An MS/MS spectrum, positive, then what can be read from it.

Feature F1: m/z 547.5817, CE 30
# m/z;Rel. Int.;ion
55.055;0.140;C4H7+
57.071;1.000;C4H9+
67.055;0.176;C5H7+
69.071;0.774;C5H9+
71.086;0.982;C5H11+
72.090;0.057;
81.070;0.422;C6H9+
83.086;0.656;C6H11+
85.065;0.167;C5H9O+
85.102;0.702;C6H13+
95.086;0.717;C7H11+
97.101;0.565;C7H13+
99.081;0.109;C6H11O+
99.117;0.109;C7H15+
107.086;0.094;C8H11+
109.101;0.684;C8H13+
110.105;0.061;
111.117;0.401;C8H15+
113.096;0.068;C7H13O+
121.101;0.132;C9H13+
123.117;0.464;
125.133;0.196;C9H17+
135.117;0.124;C10H15+
137.132;0.319;C10H17+
149.133;0.117;C11H17+
151.148;0.168;C11H19+
165.164;0.085;C12H21+
547.580;0.090;C38H75O+ precursor
Call: Best ion formula, uncertain: C38H75O+. Confidence 0.63. Eluted at 20.0 min.

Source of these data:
Organism or sample type: Cricetulus griseus
MS platform: Thermo Q Exactive Orbitrap
Material: Golgi membrane from CHO cells
Extract: acidified chloroform/methanol (1:2)
Sample: Golgi membrane sample; chromatography: Reversed phase; ACQUITY BEH C8 column (2.1 × 100 mm, 1.7 µm)
Title: Analysis of short chain phosphatidylcholine (PC) on the Golgi membrane
Repository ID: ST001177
